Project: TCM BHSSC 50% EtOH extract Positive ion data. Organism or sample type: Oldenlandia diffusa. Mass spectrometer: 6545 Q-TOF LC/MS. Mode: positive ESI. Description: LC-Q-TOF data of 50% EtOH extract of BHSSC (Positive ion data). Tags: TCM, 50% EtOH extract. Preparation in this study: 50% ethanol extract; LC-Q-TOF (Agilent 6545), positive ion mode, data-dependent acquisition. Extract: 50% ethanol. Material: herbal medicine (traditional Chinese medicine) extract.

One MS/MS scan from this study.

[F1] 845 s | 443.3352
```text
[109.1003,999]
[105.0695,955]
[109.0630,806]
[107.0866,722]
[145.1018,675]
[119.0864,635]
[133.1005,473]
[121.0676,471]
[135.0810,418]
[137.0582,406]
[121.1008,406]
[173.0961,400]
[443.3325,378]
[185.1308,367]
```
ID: Small ions: 145.1018 C11H13+, 135.0810 C9H11O+, 105.0695 C8H9+.
